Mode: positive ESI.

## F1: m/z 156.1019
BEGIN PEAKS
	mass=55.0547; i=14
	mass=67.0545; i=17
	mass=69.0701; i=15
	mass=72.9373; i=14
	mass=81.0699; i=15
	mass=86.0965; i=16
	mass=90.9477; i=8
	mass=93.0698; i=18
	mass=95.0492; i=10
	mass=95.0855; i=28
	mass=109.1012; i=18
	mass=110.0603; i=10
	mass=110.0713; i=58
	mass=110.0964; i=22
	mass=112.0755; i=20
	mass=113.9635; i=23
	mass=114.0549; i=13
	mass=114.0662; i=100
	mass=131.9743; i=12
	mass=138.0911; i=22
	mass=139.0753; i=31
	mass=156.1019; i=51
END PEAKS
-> Ion formula C8H14NO2+; adduct and structure open. (p = 0.97). Retention 171 s.
Assigned peaks: 55.0547 C4H7+; 67.0545 C5H7+ loss of C3H7NO2; 69.0701 C5H9+ loss of C3H5NO2; 81.0699 C6H9+ loss of C2H5NO2; 86.0965 C5H12N+ loss of C3H2O2; 93.0698 C7H9+ loss of CH5NO2; 95.0492 C6H7O+ loss of C2H7NO; 95.0855 C7H11+ loss of CH3NO2; 110.0603 C6H8NO+ loss of C2H6O; 110.0964 C7H12N+ loss of CH2O2; 112.0755 C6H10NO+ loss of C2H4O; 114.0549 C5H8NO2+ loss of C3H6; 138.0911 C8H12NO+ loss of H2O; 139.0753 C8H11O2+ loss of NH3; 156.1019 C8H14NO2+ precursor

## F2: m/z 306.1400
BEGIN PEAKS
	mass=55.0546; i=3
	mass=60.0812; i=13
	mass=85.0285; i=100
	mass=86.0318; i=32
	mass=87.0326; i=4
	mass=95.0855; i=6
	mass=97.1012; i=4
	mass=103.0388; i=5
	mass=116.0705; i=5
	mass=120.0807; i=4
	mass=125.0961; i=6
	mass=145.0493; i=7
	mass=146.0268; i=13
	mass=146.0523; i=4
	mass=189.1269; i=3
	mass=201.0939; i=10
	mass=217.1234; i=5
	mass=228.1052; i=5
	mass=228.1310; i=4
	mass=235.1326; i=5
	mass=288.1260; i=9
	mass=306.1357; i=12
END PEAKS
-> Low-mass fragments fit 103.0388 C4H7O3+, 95.0855 C7H11+, 85.0285 C4H5O2+, 60.0812 C3H10N+. Retention 171 s.

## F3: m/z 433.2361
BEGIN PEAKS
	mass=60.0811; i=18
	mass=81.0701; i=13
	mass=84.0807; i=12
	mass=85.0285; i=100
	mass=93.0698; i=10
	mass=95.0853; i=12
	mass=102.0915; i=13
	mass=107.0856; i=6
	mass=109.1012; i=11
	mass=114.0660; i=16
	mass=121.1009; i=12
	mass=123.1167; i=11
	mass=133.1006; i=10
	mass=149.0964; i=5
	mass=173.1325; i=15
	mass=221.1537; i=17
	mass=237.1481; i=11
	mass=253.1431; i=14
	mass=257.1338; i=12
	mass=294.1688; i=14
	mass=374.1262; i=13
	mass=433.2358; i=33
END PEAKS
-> Ion C20H37N2O6S+, likely [M+H]+ of C20H36N2O6S; structure open. This scan alone may not settle the call. (p = 0.87). Retention 171 s.
Possible structures for C20H36N2O6S [M+H]+ (probability): CCCCCC=CC(CC(=O)OC(CC(=O)[O-])C[N+](C)(C)C)SCC(N)C(=O)O (in silico) (0.12); CCCCCC=CC(CC(=O)OC(CCC(=O)[O-])[N+](C)(C)C)SCC(N)C(=O)O (in silico) (0.03); other (0.85)
Assigned peaks: 60.0811 C3H10N+; 81.0701 C6H9+; 84.0807 C5H10N+; 85.0285 C4H5O2+; 93.0698 C7H9+; 95.0853 C7H11+; 102.0915 C5H12NO+; 107.0856 C8H11+; 109.1012 C8H13+; 121.1009 C9H13+; 123.1167 C9H15+; 133.1006 C10H13+; 149.0964 C10H13O+; 173.1325 C13H17+; 221.1537 C14H21O2+; 237.1481 C14H21O3+; 253.1431 C14H21O4+; 294.1688 C16H24NO4+; 433.2358 C20H37N2O6S+ precursor

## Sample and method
Sample origin: Homo sapiens
MS platform: Q Exactive
Preparation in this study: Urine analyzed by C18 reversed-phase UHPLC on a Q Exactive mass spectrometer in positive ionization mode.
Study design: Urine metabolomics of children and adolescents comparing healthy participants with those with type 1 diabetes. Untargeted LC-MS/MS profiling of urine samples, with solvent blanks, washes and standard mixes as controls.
Clinical group: healthy
Material: urine
Method: C18 RP-UHPLC positive mode, Q Exactive
Dataset: SEED Grants - - Urine
